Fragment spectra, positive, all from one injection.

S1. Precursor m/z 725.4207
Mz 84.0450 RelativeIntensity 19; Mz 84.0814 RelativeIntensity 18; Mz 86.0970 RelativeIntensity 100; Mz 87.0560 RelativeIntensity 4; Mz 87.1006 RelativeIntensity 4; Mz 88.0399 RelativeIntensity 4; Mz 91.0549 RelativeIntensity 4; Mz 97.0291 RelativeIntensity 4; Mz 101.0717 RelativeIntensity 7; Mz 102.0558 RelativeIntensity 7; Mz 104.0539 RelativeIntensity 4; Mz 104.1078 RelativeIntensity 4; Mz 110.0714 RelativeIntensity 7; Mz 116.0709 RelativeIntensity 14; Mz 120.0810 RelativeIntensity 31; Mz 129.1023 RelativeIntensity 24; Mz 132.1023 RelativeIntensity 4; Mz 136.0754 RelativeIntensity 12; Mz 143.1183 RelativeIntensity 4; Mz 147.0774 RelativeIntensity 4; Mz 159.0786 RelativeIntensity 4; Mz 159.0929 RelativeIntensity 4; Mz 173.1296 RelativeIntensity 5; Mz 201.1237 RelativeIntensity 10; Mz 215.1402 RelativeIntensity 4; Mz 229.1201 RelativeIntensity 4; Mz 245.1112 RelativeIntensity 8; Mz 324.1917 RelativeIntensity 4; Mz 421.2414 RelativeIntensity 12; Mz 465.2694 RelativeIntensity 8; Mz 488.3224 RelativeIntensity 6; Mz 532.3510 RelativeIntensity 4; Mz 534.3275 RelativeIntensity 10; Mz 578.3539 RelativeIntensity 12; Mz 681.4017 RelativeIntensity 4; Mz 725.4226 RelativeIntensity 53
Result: Tentative composition C38H57N6O8+. This scan alone may not settle the call. Retention time: 6.7 min.
Peak assignments: 725.4226 precursor; 578.3539 C29H48N5O7+; 534.3275 C27H44N5O6+; 421.2414 C16H33N6O7+; 324.1917 C16H26N3O4+; 215.1402 C10H19N2O3+; 201.1237 C9H17N2O3+; 173.1296 C8H17N2O2+; 143.1183 C7H15N2O+; 136.0754 C8H10NO+; 116.0709 C5H10NO2+; 110.0714 C5H8N3+; 102.0558 C4H8NO2+; 101.0717 C4H9N2O+; 88.0399 C3H6NO2+; 87.0560 C3H7N2O+; 86.0970 C5H12N+; 84.0814 C5H10N+; 84.0450 C4H6NO+

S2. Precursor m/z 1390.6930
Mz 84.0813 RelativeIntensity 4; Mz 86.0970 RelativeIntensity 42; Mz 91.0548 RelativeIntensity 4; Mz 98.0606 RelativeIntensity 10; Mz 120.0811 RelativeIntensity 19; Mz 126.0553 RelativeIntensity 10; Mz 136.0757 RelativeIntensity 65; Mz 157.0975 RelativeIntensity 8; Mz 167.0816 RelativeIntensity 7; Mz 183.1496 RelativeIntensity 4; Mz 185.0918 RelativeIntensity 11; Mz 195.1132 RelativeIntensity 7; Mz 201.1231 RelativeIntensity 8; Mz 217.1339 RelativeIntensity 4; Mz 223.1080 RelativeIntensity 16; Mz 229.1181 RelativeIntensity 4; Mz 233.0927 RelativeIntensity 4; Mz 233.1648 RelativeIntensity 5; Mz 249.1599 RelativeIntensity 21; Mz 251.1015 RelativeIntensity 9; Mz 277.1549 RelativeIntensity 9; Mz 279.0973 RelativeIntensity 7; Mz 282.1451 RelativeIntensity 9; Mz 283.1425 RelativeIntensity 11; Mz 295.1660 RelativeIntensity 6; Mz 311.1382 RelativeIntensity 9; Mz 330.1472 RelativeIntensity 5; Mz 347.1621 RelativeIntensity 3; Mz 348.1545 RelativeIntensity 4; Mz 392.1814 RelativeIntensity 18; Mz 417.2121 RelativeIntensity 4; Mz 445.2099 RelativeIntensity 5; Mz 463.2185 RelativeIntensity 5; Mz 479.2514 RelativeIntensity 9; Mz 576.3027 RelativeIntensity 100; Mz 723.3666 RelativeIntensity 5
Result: Small ions: 167.0816 C8H11N2O2+, 157.0975 C7H13N2O2+, 136.0757 C8H10NO+, 126.0553 C6H8NO2+, 98.0606 C5H8NO+, 86.0970 C5H12N+. Often a marker: 136.0757 (tyrosine immonium), 86.0970 (leucine or isoleucine immonium); isomers are possible. Retention time: 6.8 min.

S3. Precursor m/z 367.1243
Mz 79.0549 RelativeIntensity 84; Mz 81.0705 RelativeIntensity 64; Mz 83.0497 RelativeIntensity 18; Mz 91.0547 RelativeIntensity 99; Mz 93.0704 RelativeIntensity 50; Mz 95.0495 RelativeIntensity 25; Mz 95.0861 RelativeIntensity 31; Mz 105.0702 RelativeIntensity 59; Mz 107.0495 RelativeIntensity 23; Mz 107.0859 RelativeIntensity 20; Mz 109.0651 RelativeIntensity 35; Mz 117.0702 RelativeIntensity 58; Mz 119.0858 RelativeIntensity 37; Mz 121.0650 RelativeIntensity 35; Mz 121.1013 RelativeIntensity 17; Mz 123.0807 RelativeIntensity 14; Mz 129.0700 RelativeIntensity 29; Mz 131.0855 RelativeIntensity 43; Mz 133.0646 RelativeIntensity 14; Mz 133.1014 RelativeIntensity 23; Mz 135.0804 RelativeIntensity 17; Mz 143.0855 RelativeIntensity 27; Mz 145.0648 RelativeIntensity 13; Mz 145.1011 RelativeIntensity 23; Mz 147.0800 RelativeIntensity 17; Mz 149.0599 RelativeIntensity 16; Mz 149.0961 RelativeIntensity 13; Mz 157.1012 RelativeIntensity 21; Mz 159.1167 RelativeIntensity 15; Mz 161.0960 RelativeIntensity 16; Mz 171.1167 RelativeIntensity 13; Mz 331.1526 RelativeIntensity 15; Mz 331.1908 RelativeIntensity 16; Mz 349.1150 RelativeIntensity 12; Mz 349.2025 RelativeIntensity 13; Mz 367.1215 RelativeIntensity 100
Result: Precursor loses H2O to 349.1150. Small ions: 171.1167 C13H15+, 159.1167 C12H15+, 157.1012 C12H13+, 149.0961 C10H13O+, 145.1011 C11H13+, 143.0855 C11H11+, 135.0804 C9H11O+, 133.1014 C10H13+, 131.0855 C10H11+, 129.0700 C10H9+, 123.0807 C8H11O+, 121.1013 C9H13+, 121.0650 C8H9O+, 119.0858 C9H11+, 117.0702 C9H9+, 109.0651 C7H9O+, 107.0859 C8H11+, 107.0495 C7H7O+, 105.0702 C8H9+, 95.0861 C7H11+, 95.0495 C6H7O+, 93.0704 C7H9+, 91.0547 C7H7+, 83.0497 C5H7O+, 81.0705 C6H9+, 79.0549 C6H7+. Often a marker: 91.0547 (benzyl or tropylium); isomers are possible. Tentative formulas, best first: C14H23O11+ (score 0.44, explains 100%); C15H19N4O7+ (score 0.27, explains 100%). Retention time: 7.0 min.

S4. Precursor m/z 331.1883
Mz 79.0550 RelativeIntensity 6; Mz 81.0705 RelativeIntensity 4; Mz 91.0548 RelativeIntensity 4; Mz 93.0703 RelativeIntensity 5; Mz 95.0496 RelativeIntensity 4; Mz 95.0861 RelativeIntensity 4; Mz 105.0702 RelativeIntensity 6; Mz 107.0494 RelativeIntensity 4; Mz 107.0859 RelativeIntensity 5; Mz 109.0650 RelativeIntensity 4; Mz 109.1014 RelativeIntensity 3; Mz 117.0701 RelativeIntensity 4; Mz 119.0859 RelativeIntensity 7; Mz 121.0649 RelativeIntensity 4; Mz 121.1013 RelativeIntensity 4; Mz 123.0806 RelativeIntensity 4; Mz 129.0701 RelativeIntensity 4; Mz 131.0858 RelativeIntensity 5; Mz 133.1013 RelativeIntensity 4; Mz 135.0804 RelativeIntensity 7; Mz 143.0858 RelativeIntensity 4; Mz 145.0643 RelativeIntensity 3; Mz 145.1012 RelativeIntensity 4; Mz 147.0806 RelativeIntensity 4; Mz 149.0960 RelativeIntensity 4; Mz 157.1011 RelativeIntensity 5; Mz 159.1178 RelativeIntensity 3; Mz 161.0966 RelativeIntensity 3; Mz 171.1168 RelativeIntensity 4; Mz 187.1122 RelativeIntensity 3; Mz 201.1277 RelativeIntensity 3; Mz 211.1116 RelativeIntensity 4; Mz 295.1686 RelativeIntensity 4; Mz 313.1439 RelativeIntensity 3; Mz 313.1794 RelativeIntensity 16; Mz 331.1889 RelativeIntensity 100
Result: Tentative composition C18H28NaO4+. This spectrum alone may not be enough to confirm it. Retention time: 7.2 min.
Peak assignments: 331.1889 precursor; 211.1116 C15H15O+; 201.1277 C14H17O+; 187.1122 C13H15O+; 171.1168 C13H15+; 161.0966 C11H13O+; 159.1178 C12H15+; 157.1011 C12H13+; 149.0960 C10H13O+; 147.0806 C10H11O+; 145.1012 C11H13+; 145.0643 C10H9O+; 143.0858 C11H11+; 135.0804 C9H11O+; 133.1013 C10H13+; 131.0858 C10H11+; 129.0701 C10H9+; 123.0806 C8H11O+; 121.1013 C9H13+; 121.0649 C8H9O+; 119.0859 C9H11+; 117.0701 C9H9+; 109.1014 C8H13+; 109.0650 C7H9O+; 107.0859 C8H11+; 107.0494 C7H7O+; 105.0702 C8H9+; 95.0861 C7H11+; 95.0496 C6H7O+; 93.0703 C7H9+; 91.0548 C7H7+; 81.0705 C6H9+; 79.0550 C6H7+

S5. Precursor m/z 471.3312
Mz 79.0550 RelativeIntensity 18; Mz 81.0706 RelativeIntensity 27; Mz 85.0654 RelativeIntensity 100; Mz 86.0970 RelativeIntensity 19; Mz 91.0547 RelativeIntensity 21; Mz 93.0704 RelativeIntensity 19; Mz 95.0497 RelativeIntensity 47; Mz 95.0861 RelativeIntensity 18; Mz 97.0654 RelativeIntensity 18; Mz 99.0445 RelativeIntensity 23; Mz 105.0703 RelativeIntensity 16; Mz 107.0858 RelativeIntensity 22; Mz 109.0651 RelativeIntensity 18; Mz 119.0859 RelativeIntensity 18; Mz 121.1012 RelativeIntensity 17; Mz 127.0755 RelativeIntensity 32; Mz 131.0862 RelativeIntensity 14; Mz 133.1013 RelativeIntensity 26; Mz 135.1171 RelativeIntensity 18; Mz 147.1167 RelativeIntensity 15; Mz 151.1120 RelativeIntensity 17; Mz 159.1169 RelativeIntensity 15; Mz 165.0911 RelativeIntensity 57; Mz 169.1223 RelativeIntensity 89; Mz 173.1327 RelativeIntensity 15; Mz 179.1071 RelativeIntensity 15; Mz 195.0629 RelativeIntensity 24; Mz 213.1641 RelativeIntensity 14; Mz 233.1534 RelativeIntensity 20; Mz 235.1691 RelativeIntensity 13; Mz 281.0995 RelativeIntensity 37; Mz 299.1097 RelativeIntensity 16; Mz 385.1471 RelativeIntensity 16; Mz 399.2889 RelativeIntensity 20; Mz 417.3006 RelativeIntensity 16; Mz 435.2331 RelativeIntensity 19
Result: Precursor loses 3 H2O to 417.3006. Small ions: 173.1327 C13H17+, 169.1223 C10H17O2+, 159.1169 C12H15+, 151.1120 C10H15O+, 147.1167 C11H15+, 135.1171 C10H15+, 133.1013 C10H13+, 131.0862 C10H11+, 127.0755 C7H11O2+, 121.1012 C9H13+, 119.0859 C9H11+, 109.0651 C7H9O+, 107.0858 C8H11+, 105.0703 C8H9+, 99.0445 C5H7O2+, 97.0654 C6H9O+, 95.0861 C7H11+, 95.0497 C6H7O+, 93.0704 C7H9+, 91.0547 C7H7+, 86.0970 C5H12N+, 85.0654 C5H9O+, 81.0706 C6H9+. Often a marker: 91.0547 (benzyl or tropylium), 86.0970 (leucine or isoleucine immonium); isomers are possible. Retention time: 7.2 min.

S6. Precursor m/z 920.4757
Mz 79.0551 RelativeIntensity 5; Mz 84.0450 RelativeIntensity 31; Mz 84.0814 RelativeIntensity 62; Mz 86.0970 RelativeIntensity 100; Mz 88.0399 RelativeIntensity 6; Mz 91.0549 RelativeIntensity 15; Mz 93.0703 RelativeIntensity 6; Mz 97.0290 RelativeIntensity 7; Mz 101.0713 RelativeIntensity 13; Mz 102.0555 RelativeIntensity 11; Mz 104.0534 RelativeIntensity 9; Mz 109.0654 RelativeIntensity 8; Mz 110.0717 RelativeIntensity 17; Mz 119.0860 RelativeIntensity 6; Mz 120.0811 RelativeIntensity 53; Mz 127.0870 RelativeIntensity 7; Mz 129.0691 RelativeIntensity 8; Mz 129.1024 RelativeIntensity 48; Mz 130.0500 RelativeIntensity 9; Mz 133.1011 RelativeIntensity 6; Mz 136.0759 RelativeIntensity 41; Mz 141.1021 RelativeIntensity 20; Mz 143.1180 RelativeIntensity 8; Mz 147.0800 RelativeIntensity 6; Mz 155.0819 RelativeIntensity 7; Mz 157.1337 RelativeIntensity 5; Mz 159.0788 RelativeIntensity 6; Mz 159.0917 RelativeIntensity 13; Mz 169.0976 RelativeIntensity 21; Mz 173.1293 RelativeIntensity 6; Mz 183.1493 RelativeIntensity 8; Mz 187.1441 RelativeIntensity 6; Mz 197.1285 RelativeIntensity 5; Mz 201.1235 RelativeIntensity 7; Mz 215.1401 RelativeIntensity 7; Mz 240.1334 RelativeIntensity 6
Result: Small ions: 169.0976 C8H13N2O2+, 159.0917 C10H11N2+, 157.1337 C8H17N2O+, 155.0819 C7H11N2O2+, 143.1180 C7H15N2O+, 141.1021 C7H13N2O+, 136.0759 C8H10NO+, 133.1011 C10H13+, 130.0500 C5H8NO3+, 127.0870 C6H11N2O+, 119.0860 C9H11+, 110.0717 C5H8N3+, 109.0654 C7H9O+, 102.0555 C4H8NO2+, 101.0713 C4H9N2O+, 97.0290 C5H5O2+, 93.0703 C7H9+, 91.0549 C7H7+, 88.0399 C3H6NO2+, 86.0970 C5H12N+, 84.0814 C5H10N+, 84.0450 C4H6NO+. Often a marker: 136.0759 (tyrosine immonium), 110.0717 (histidine immonium), 86.0970 (leucine or isoleucine immonium); isomers are possible. Retention time: 7.6 min.

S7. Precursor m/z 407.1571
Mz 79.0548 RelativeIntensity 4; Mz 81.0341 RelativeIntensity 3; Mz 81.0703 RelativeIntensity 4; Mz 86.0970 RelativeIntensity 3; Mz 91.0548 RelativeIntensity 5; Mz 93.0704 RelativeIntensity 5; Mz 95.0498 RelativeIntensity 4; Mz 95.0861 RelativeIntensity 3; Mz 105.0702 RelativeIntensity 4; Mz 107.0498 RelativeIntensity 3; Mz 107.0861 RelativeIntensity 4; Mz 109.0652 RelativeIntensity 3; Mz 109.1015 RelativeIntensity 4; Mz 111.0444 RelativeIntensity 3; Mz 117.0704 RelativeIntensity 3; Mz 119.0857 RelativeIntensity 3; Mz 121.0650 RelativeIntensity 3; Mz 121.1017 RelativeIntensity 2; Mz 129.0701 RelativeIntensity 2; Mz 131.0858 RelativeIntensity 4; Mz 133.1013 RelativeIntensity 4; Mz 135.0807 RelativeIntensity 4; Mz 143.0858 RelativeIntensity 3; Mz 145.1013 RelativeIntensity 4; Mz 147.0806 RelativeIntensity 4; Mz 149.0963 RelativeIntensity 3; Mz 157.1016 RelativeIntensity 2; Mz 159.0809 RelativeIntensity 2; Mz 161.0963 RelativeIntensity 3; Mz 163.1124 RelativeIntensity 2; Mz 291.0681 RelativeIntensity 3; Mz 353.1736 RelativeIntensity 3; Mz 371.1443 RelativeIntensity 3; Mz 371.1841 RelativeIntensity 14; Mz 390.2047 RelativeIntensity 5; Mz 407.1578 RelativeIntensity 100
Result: Tentative composition C21H24N2NaO5+. Another ion of the same compound would help confirm this. Retention time: 7.6 min.
Peak assignments: 407.1578 precursor; 163.1124 C11H15O+; 161.0963 C11H13O+; 159.0809 C11H11O+; 157.1016 C12H13+; 149.0963 C10H13O+; 147.0806 C10H11O+; 145.1013 C11H13+; 143.0858 C11H11+; 135.0807 C9H11O+; 133.1013 C10H13+; 131.0858 C10H11+; 129.0701 C10H9+; 121.1017 C9H13+; 121.0650 C8H9O+; 119.0857 C9H11+; 117.0704 C9H9+; 111.0444 C6H7O2+; 109.1015 C8H13+; 109.0652 C7H9O+; 107.0861 C8H11+; 107.0498 C7H7O+; 105.0702 C8H9+; 95.0861 C7H11+; 95.0498 C6H7O+; 93.0704 C7H9+; 91.0548 C7H7+; 86.0970 C5H12N+; 81.0703 C6H9+; 81.0341 C5H5O+; 79.0548 C6H7+

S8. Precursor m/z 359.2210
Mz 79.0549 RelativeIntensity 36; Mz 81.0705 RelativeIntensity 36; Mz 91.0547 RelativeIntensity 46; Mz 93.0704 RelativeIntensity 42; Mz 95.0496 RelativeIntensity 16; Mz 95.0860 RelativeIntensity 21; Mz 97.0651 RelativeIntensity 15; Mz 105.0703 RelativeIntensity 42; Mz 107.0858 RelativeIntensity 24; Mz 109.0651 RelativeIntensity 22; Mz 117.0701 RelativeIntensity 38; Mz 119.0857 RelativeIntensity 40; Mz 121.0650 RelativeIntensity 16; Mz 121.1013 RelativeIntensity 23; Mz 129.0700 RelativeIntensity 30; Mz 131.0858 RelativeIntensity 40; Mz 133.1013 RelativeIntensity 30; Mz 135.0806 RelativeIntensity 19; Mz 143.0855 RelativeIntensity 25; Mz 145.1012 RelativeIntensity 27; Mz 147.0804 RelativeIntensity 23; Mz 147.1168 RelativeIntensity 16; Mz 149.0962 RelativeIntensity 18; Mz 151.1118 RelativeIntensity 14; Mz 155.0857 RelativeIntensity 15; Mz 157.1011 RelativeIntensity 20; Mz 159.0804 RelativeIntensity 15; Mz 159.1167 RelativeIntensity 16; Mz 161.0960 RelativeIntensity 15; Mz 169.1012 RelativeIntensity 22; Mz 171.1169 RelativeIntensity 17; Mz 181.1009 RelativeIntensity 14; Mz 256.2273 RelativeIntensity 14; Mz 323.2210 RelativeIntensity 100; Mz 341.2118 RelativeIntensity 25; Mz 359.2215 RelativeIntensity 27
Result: Ion C22H31O4+, likely [M+H]+ of C22H30O4; structure open. Retention time: 7.8 min.
Candidates for C22H30O4 [M+H]+, with the chance of each: Canrenoic acid, CC12CCC(=O)C=C1C=CC1C2CCC2(C)C1CCC2(O)CCC(=O)O (23%); 13-epi-13-J4-NeuroP, CCC1C(=O)C=CC1C=CC(O)CC=CCC=CCC=CCCC(=O)O (4%); other (73%)
Peak assignments: 359.2215 precursor; 341.2118 C22H29O3+; 181.1009 C14H13+; 171.1169 C13H15+; 169.1012 C13H13+; 161.0960 C11H13O+; 159.1167 C12H15+; 159.0804 C11H11O+; 157.1011 C12H13+; 155.0857 C12H11+; 151.1118 C10H15O+; 149.0962 C10H13O+; 147.1168 C11H15+; 147.0804 C10H11O+; 145.1012 C11H13+; 143.0855 C11H11+; 135.0806 C9H11O+; 133.1013 C10H13+; 131.0858 C10H11+; 129.0700 C10H9+; 121.1013 C9H13+; 121.0650 C8H9O+; 119.0857 C9H11+; 117.0701 C9H9+; 109.0651 C7H9O+; 107.0858 C8H11+; 105.0703 C8H9+; 97.0651 C6H9O+; 95.0860 C7H11+; 95.0496 C6H7O+; 93.0704 C7H9+; 91.0547 C7H7+; 81.0705 C6H9+; 79.0549 C6H7+

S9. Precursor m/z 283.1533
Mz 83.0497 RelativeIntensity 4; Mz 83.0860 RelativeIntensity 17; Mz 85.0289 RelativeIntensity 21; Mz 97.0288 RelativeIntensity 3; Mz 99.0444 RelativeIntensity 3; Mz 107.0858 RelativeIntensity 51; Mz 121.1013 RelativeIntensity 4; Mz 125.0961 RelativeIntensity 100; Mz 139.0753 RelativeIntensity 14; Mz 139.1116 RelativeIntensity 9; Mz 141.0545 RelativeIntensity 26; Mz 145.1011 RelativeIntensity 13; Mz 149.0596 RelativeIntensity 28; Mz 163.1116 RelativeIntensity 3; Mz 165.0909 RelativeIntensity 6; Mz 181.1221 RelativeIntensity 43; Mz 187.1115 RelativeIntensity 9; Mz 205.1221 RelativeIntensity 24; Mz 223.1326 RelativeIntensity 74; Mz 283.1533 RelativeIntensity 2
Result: Ion C15H23O5+, likely [M+H]+ of C15H22O5; structure open. Retention time: 7.9 min.
Peak assignments: 283.1533 precursor; 223.1326 C13H19O3+; 205.1221 C13H17O2+; 187.1115 C13H15O+; 181.1221 C11H17O2+; 165.0909 C10H13O2+; 149.0596 C9H9O2+; 145.1011 C11H13+; 141.0545 C7H9O3+; 139.1116 C9H15O+; 139.0753 C8H11O2+; 125.0961 C8H13O+; 121.1013 C9H13+; 107.0858 C8H11+; 85.0289 C4H5O2+; 83.0860 C6H11+

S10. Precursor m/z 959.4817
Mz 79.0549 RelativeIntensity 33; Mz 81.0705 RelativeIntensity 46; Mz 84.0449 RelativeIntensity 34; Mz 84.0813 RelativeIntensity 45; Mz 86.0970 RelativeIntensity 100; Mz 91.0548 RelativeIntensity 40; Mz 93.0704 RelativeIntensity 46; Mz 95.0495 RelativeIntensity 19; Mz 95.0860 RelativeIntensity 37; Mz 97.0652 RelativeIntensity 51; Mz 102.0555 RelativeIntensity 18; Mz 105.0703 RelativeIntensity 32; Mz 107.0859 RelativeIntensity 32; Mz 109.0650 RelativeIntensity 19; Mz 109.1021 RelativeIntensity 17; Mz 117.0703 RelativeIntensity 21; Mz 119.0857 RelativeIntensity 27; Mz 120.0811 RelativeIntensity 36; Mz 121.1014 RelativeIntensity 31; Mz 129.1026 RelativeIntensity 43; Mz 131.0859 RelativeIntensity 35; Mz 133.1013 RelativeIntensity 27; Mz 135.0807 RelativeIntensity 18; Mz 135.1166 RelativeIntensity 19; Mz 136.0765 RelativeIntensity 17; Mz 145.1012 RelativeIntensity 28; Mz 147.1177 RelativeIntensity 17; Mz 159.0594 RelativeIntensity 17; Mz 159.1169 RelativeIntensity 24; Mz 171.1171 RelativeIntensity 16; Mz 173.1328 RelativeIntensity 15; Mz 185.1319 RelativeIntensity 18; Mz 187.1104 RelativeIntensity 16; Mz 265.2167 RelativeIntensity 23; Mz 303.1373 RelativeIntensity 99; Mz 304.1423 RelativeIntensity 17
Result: Small ions: 173.1328 C13H17+, 171.1171 C13H15+, 159.1169 C12H15+, 145.1012 C11H13+, 135.1166 C10H15+, 135.0807 C9H11O+, 133.1013 C10H13+, 131.0859 C10H11+, 121.1014 C9H13+, 119.0857 C9H11+, 117.0703 C9H9+, 109.0650 C7H9O+, 107.0859 C8H11+, 105.0703 C8H9+, 102.0555 C4H8NO2+, 97.0652 C6H9O+, 95.0860 C7H11+, 95.0495 C6H7O+, 93.0704 C7H9+, 91.0548 C7H7+, 86.0970 C5H12N+, 84.0813 C5H10N+, 84.0449 C4H6NO+, 81.0705 C6H9+. Often a marker: 91.0548 (benzyl or tropylium), 86.0970 (leucine or isoleucine immonium), 84.0813 (lysine or pipecolate immonium); isomers are possible. Retention time: 8.1 min.

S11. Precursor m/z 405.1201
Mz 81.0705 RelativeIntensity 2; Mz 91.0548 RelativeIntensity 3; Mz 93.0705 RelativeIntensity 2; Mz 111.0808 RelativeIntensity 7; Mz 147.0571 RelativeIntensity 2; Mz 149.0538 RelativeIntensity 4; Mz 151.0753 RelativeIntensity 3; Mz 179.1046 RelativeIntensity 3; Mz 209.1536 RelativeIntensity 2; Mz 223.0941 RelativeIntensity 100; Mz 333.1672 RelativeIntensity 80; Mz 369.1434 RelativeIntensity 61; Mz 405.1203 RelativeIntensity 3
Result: Precursor loses HCl to 369.1434. Small ions: 111.0808 C7H11O+. Retention time: 8.2 min.

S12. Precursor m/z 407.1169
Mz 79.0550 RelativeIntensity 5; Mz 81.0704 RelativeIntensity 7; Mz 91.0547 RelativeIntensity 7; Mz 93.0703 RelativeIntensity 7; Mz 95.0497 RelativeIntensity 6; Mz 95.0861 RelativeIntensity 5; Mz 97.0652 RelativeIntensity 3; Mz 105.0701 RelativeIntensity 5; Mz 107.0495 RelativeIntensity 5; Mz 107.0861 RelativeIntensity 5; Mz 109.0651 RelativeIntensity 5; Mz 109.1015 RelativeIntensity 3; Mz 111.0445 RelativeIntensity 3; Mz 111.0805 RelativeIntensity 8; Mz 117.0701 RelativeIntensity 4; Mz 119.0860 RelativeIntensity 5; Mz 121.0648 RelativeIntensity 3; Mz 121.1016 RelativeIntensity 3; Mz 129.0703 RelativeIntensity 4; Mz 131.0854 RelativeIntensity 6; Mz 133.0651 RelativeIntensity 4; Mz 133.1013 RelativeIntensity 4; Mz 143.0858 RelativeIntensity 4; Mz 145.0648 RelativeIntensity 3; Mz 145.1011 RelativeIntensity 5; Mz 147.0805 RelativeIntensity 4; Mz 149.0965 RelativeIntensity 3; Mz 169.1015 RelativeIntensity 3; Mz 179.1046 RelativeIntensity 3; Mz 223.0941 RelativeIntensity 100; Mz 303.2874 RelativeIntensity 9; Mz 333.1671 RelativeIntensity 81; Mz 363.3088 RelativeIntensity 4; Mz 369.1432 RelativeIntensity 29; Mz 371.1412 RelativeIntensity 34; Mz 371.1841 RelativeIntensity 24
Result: Precursor loses HCl to 371.1412. Small ions: 145.1011 C11H13+, 131.0854 C10H11+, 111.0805 C7H11O+, 109.0651 C7H9O+, 107.0861 C8H11+, 105.0701 C8H9+, 95.0861 C7H11+, 95.0497 C6H7O+, 93.0703 C7H9+, 91.0547 C7H7+, 81.0704 C6H9+. Retention time: 8.3 min.

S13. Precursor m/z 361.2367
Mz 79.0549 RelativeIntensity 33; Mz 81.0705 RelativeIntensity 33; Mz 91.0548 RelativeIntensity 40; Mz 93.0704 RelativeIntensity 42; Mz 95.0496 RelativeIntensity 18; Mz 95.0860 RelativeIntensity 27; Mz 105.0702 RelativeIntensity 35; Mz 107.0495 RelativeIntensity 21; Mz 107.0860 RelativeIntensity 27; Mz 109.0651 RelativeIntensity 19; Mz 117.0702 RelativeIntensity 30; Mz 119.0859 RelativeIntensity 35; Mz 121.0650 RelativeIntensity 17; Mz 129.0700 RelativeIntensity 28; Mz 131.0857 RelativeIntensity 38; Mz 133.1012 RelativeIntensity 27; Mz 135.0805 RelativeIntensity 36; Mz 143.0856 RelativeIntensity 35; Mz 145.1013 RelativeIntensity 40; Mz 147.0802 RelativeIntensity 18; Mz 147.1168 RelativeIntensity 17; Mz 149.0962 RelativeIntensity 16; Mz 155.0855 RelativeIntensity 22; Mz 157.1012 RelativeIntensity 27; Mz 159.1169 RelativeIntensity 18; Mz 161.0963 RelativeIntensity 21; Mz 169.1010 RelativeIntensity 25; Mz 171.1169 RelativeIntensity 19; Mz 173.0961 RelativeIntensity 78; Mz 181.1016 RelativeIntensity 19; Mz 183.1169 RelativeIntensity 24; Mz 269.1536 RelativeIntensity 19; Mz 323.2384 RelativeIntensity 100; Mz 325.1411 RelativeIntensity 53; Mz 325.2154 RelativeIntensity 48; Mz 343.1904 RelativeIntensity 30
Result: Composition C22H33O4+; not identified further. Retention time: 8.7 min.
Peak assignments: 325.2154 C22H29O2+; 183.1169 C14H15+; 181.1016 C14H13+; 173.0961 C12H13O+; 171.1169 C13H15+; 169.1010 C13H13+; 161.0963 C11H13O+; 159.1169 C12H15+; 157.1012 C12H13+; 155.0855 C12H11+; 149.0962 C10H13O+; 147.1168 C11H15+; 147.0802 C10H11O+; 145.1013 C11H13+; 143.0856 C11H11+; 135.0805 C9H11O+; 133.1012 C10H13+; 131.0857 C10H11+; 129.0700 C10H9+; 121.0650 C8H9O+; 119.0859 C9H11+; 117.0702 C9H9+; 109.0651 C7H9O+; 107.0860 C8H11+; 107.0495 C7H7O+; 105.0702 C8H9+; 95.0860 C7H11+; 95.0496 C6H7O+; 93.0704 C7H9+; 91.0548 C7H7+; 81.0705 C6H9+; 79.0549 C6H7+

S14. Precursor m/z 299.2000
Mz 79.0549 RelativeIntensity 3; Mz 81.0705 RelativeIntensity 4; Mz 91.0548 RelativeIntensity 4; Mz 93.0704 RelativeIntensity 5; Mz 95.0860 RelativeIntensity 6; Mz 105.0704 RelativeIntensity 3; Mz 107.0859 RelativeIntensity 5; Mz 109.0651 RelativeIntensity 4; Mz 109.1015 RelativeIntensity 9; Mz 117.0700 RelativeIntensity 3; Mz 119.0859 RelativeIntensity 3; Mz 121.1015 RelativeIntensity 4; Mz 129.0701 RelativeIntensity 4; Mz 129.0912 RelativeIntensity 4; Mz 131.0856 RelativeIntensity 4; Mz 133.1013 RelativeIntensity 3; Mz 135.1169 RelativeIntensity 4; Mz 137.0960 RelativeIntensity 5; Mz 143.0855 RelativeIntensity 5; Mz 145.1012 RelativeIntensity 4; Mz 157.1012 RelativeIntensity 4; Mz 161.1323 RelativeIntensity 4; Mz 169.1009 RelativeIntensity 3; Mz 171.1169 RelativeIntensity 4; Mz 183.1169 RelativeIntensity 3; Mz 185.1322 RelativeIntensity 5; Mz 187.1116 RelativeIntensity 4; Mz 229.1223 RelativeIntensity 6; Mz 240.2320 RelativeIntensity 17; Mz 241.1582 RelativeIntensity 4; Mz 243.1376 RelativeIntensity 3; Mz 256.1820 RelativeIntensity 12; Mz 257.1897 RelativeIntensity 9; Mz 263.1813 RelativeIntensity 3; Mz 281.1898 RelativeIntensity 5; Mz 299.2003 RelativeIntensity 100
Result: Composition C20H27O2+; not identified further. Retention time: 8.7 min.
Peak assignments: 299.2003 precursor; 281.1898 C20H25O+; 257.1897 C18H25O+; 256.1820 C18H24O+•; 243.1376 C16H19O2+; 241.1582 C17H21O+; 229.1223 C15H17O2+; 187.1116 C13H15O+; 185.1322 C14H17+; 183.1169 C14H15+; 171.1169 C13H15+; 169.1009 C13H13+; 161.1323 C12H17+; 157.1012 C12H13+; 145.1012 C11H13+; 143.0855 C11H11+; 137.0960 C9H13O+; 135.1169 C10H15+; 133.1013 C10H13+; 131.0856 C10H11+; 129.0701 C10H9+; 121.1015 C9H13+; 119.0859 C9H11+; 117.0700 C9H9+; 109.1015 C8H13+; 109.0651 C7H9O+; 107.0859 C8H11+; 105.0704 C8H9+; 95.0860 C7H11+; 93.0704 C7H9+; 91.0548 C7H7+; 81.0705 C6H9+; 79.0549 C6H7+

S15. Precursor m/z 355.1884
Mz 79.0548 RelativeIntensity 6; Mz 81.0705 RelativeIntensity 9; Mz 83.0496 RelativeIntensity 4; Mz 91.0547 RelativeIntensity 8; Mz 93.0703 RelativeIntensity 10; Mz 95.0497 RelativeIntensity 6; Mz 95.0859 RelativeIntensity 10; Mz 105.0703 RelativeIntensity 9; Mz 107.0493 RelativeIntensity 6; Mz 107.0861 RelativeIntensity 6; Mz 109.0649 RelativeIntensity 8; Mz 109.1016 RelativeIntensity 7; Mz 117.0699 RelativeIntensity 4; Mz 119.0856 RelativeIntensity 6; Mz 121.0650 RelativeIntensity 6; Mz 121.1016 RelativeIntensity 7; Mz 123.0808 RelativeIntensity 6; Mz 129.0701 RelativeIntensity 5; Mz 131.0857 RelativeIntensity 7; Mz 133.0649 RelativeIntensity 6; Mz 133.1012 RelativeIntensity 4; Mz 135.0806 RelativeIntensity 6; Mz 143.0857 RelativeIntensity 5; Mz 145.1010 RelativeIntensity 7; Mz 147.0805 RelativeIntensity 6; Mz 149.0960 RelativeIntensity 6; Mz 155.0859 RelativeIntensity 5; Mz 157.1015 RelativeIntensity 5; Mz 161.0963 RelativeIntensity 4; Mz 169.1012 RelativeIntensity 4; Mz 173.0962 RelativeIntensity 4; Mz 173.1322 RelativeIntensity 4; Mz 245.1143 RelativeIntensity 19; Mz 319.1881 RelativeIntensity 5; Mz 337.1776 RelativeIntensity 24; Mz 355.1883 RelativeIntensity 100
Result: Tentative composition C20H28NaO4+. Retention time: 9.0 min.
Peak assignments: 355.1883 precursor; 337.1776 C20H26NaO3+; 245.1143 C13H18NaO3+; 173.1322 C13H17+; 173.0962 C12H13O+; 169.1012 C13H13+; 161.0963 C11H13O+; 157.1015 C12H13+; 155.0859 C12H11+; 149.0960 C10H13O+; 147.0805 C10H11O+; 145.1010 C11H13+; 143.0857 C11H11+; 135.0806 C9H11O+; 133.1012 C10H13+; 133.0649 C9H9O+; 131.0857 C10H11+; 129.0701 C10H9+; 123.0808 C8H11O+; 121.1016 C9H13+; 121.0650 C8H9O+; 119.0856 C9H11+; 117.0699 C9H9+; 109.1016 C8H13+; 109.0649 C7H9O+; 107.0861 C8H11+; 107.0493 C7H7O+; 105.0703 C8H9+; 95.0859 C7H11+; 95.0497 C6H7O+; 93.0703 C7H9+; 91.0547 C7H7+; 83.0496 C5H7O+; 81.0705 C6H9+; 79.0548 C6H7+

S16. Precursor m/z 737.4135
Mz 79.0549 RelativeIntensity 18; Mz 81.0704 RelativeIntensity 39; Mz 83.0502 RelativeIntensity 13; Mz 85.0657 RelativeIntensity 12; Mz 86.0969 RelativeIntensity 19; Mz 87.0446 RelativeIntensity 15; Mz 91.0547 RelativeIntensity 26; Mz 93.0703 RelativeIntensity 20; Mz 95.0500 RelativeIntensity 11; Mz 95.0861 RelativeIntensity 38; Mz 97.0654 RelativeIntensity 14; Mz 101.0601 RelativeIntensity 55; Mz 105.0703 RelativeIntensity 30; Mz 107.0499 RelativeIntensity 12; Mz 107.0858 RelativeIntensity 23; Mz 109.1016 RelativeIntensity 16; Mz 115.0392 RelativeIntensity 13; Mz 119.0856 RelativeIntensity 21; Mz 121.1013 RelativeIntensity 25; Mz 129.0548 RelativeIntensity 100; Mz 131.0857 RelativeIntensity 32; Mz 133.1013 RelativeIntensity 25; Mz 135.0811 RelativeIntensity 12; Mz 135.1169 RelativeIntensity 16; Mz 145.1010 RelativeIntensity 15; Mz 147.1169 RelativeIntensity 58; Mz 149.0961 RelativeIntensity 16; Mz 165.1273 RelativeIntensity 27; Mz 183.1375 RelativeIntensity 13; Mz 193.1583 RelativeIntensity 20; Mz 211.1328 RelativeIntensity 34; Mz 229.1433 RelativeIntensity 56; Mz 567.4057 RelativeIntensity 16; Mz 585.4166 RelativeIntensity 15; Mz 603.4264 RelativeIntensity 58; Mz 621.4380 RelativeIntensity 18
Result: Small ions: 165.1273 C11H17O+, 149.0961 C10H13O+, 147.1169 C11H15+, 145.1010 C11H13+, 135.1169 C10H15+, 135.0811 C9H11O+, 133.1013 C10H13+, 131.0857 C10H11+, 129.0548 C6H9O3+, 121.1013 C9H13+, 119.0856 C9H11+, 115.0392 C5H7O3+, 109.1016 C8H13+, 107.0858 C8H11+, 105.0703 C8H9+, 101.0601 C5H9O2+, 97.0654 C6H9O+, 95.0861 C7H11+, 93.0703 C7H9+, 91.0547 C7H7+, 87.0446 C4H7O2+, 86.0969 C5H12N+, 81.0704 C6H9+, 79.0549 C6H7+. Often a marker: 91.0547 (benzyl or tropylium), 86.0969 (leucine or isoleucine immonium); isomers are possible. Retention time: 9.0 min.

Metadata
Organism listed for the study: Lingulodinium
Acquired on: Q Exactive
Material: seawater dissolved organic matter (PPL extracted)
Setting: coastal pier, red tide bloom
Method: positive mode
Study: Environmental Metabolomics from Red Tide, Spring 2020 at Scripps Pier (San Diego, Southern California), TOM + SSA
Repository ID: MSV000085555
